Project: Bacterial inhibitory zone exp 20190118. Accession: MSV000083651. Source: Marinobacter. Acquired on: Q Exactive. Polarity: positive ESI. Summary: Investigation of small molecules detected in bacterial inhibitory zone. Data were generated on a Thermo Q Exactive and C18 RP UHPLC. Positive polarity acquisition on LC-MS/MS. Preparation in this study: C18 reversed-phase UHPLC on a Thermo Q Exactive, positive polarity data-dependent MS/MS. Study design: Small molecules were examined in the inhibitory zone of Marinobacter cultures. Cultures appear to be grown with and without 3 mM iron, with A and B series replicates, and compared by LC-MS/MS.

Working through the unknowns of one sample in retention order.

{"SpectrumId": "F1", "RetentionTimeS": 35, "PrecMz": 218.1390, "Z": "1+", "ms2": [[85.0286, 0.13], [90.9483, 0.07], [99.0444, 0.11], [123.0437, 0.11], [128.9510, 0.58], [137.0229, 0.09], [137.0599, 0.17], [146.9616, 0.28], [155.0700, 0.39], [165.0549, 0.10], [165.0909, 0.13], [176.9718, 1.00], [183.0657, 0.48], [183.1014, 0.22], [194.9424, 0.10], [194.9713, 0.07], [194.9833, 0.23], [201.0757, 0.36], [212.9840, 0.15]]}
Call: Best ion formula, uncertain: C10H20NO4+.

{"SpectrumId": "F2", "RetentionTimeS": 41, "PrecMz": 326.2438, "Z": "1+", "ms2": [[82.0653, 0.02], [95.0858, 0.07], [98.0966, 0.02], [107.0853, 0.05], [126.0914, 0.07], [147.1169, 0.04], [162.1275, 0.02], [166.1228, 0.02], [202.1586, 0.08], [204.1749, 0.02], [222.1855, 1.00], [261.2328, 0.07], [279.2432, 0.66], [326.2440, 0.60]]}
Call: Ranked ion formulas (unconfirmed): C17H32N3O3+, score 0.65. Top candidate: [M+H]+ of C17H31N3O3. Under C17H32N3O3+: fragment formulas: 222.1855 C14H24NO+, 202.1586 C14H20N+, 147.1169 C11H15+, 126.0914 C7H12NO+, 107.0853 C8H11+, 95.0858 C7H11+. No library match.

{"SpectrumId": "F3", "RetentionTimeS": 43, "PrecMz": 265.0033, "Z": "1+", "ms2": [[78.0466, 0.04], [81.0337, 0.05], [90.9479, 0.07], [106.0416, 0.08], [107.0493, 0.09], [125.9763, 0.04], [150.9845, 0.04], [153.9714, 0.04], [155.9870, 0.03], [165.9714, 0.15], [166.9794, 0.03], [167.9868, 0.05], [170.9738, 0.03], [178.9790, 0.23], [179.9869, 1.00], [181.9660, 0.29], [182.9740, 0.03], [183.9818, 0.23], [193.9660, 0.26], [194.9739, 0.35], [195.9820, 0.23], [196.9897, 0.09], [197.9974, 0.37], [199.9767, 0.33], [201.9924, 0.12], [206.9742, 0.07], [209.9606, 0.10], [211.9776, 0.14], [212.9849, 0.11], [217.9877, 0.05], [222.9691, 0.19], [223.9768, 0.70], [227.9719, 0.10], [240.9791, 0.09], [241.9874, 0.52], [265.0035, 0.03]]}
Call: Likely inorganic or metal-containing ion. (p = 0.80)

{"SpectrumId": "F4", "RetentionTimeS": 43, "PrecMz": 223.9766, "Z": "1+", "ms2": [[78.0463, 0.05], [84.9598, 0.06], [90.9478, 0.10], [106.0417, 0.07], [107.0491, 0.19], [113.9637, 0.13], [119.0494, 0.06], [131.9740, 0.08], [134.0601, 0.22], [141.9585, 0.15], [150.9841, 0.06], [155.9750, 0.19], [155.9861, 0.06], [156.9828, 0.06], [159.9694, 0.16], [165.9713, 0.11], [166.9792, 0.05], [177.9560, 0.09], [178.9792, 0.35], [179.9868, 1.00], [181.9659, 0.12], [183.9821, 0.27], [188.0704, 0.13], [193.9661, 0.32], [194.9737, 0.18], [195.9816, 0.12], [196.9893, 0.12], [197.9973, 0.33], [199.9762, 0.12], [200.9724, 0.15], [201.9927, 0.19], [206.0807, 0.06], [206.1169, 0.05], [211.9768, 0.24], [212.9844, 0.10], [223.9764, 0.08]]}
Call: Likely inorganic or metal-containing ion. (p = 0.80)

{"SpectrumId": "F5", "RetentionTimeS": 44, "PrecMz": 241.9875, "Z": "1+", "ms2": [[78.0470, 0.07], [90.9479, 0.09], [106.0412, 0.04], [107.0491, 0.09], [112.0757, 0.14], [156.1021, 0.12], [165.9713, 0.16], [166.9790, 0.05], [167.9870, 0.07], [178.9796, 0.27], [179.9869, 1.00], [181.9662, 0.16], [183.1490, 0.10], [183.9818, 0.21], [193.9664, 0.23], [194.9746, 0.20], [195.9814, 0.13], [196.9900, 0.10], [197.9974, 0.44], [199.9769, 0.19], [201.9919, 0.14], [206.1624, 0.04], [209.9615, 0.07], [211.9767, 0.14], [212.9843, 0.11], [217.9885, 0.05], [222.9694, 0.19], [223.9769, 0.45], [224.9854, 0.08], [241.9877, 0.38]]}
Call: Likely inorganic or metal-containing ion. (p = 0.80)

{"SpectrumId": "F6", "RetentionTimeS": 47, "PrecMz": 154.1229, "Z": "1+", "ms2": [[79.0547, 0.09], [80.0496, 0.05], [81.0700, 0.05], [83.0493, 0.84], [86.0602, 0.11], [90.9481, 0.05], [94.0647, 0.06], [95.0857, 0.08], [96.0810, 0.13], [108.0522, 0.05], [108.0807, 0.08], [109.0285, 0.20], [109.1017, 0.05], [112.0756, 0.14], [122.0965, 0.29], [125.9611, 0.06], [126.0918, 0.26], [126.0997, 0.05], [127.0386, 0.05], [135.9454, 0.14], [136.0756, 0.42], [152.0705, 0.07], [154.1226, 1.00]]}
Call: Ion C9H16NO+, likely [M+H]+ of C9H15NO; structure open. (p = 0.74).
Peaks: 79.0547 C6H7+ (C3H9NO lost); 80.0496 C5H6N+ (C4H10O lost); 81.0700 C6H9+ (C3H7NO lost); 83.0493 C5H7O+ (C4H9N lost); 86.0602 C4H8NO+ (C5H8 lost); 94.0647 C6H8N+ (C3H8O lost); 95.0857 C7H11+ (C2H5NO lost); 96.0810 C6H10N+ (C3H6O lost); 108.0807 C7H10N+ (C2H6O lost); 109.1017 C8H13+ (CH3NO lost); 112.0756 C6H10NO+ (C3H6 lost); 122.0965 C8H12N+ (CH4O lost); 126.0918 C7H12NO+ (C2H4 lost); 154.1226 C9H16NO+ precursor

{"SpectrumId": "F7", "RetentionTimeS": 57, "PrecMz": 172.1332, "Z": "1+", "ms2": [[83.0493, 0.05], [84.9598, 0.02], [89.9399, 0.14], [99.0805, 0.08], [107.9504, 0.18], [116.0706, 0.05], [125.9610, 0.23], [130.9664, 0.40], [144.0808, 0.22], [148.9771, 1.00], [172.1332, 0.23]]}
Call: Composition C9H18NO2+; not identified further. Much of the strong signal is not assigned to this ion.

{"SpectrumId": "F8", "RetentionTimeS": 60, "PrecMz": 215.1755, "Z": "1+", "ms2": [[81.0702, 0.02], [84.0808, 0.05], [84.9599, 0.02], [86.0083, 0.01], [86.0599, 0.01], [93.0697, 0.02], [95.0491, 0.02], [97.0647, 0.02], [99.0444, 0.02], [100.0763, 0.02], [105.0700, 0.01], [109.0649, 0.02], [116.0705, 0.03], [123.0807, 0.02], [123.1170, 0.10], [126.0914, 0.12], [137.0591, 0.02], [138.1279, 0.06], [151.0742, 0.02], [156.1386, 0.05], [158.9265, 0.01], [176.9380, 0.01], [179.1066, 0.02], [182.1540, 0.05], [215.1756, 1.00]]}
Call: Tentatively N-(1-hydroxy-2,2,6,6-tetramethylpiperidin-4-yl)acetamide, CC(=O)NC1CC(C)(C)N(O)C(C)(C)C1 (C11H22N2O2, [M+H]+). (p = 0.58).
Ranked candidates for C11H22N2O2 [M+H]+: N-(1-hydroxy-2,2,6,6-tetramethylpiperidin-4-yl)acetamide, CC(=O)NC1CC(C)(C)N(O)C(C)(C)C1 (58%); N-(1-hydroxy-2,2,6,6-tetramethylpiperidin-3-yl)acetamide, CC(=O)NC1CCC(C)(C)N(O)C1(C)C (3%); N-(1-hydroxy-2,2,5,6-tetramethylpiperidin-4-yl)acetamide, CC(=O)NC1CC(C)(C)N(O)C(C)C1C (3%); something else (36%)
Peaks: 81.0702 C6H9+; 84.0808 C5H10N+; 86.0599 C4H8NO+; 93.0697 C7H9+; 95.0491 C6H7O+; 97.0647 C6H9O+; 99.0444 C5H7O2+; 100.0763 C5H10NO+; 105.0700 C8H9+; 109.0649 C7H9O+; 116.0705 C5H10NO2+ (C6H13N lost); 123.0807 C8H11O+ (C3H12N2O lost); 123.1170 C9H15+ (C2H8N2O2 lost); 126.0914 C7H12NO+ (C4H11NO lost); 138.1279 C9H16N+ (C2H7NO2 lost); 156.1386 C9H18NO+ (C2H5NO lost); 215.1756 C11H23N2O2+ precursor

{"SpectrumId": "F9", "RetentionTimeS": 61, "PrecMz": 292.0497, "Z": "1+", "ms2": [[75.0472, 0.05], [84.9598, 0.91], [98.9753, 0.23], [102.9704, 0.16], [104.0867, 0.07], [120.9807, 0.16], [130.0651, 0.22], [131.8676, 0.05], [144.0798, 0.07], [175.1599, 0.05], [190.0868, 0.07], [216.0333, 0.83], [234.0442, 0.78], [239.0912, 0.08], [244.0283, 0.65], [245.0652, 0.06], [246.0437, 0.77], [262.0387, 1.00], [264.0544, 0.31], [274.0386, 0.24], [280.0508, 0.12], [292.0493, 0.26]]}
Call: Precursor loses H2O to 274.0386, CO to 264.0544, CH2O to 262.0387, CH2O2 to 246.0437. Fragments with one fitting formula: 130.0651 C9H8N+. Ranked ion formulas (unconfirmed): C11H16ClNO4P+, score 0.22. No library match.

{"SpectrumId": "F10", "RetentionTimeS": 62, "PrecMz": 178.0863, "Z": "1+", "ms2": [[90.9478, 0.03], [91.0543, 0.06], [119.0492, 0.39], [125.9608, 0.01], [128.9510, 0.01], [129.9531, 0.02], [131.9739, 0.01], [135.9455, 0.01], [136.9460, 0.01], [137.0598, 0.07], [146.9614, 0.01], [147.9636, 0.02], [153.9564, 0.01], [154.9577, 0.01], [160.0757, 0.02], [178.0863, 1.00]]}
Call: Best ion formula, uncertain: C10H12NO2+. The call may need more than this one scan. (p = 0.55).
Peaks: 91.0543 C7H7+ (C3H5NO2 lost); 119.0492 C8H7O+ (C2H5NO lost); 137.0598 C8H9O2+ (C2H3N lost); 160.0757 C10H10NO+ (H2O lost); 178.0863 C10H12NO2+ precursor

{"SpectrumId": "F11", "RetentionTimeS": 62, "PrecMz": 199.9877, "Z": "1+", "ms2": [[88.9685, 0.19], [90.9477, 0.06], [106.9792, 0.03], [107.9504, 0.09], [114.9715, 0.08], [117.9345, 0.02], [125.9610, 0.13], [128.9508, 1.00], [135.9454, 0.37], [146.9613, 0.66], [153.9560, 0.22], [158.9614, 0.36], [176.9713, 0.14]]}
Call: Likely inorganic or metal-containing ion. (p = 0.80)

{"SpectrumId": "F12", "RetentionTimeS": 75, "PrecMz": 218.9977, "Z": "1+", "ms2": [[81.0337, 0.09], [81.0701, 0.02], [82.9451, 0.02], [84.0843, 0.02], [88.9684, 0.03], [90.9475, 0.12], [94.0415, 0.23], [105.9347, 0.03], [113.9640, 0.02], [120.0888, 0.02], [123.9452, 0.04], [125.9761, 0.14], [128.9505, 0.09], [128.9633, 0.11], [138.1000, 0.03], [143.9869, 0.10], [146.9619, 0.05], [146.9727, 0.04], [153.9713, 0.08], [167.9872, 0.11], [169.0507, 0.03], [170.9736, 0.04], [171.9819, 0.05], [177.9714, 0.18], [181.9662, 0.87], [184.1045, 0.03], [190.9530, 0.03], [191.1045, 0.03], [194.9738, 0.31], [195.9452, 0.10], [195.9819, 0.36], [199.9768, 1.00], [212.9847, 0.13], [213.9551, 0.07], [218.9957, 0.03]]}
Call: Likely inorganic or metal-containing ion. (p = 0.80)

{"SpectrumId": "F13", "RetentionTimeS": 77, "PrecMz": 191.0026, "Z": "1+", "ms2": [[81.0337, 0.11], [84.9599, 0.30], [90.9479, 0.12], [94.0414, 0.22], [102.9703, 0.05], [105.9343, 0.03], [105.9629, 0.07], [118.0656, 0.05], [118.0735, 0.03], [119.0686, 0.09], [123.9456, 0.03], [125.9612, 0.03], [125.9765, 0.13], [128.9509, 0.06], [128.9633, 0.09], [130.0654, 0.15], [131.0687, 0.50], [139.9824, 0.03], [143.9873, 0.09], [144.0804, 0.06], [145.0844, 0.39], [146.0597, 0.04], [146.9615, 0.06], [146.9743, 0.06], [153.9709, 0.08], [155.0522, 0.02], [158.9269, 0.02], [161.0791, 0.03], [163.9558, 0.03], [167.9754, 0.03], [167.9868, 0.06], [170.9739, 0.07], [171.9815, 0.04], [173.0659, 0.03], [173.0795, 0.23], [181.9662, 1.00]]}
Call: Reads as iron adduct ion (FeC8H9NO+). (p = 0.96)

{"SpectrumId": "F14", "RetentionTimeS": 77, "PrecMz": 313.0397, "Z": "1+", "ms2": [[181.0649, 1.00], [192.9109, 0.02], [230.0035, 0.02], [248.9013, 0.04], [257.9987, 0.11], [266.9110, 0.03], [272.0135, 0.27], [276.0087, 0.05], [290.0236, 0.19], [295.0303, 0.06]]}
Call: Ranked ion formulas (unconfirmed): C14H9N4O3S+, score 0.19. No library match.

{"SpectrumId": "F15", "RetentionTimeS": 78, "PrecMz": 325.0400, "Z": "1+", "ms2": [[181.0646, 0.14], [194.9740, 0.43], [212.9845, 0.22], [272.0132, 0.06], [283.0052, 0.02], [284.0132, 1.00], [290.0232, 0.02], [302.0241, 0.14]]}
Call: Ranked ion formulas (unconfirmed): C13H14N2O4PS+, score 0.23. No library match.

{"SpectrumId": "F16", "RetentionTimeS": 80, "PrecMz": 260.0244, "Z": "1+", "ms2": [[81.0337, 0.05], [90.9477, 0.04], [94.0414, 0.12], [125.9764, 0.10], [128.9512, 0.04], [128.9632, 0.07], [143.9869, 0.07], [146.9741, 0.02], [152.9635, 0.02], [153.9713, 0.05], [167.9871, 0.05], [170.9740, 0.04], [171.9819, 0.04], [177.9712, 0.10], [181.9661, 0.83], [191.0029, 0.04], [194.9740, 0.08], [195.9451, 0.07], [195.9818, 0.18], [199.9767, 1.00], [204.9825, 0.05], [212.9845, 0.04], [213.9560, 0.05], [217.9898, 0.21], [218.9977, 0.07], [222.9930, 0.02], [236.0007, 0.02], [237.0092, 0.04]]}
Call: Likely inorganic or metal-containing ion. (p = 0.80)
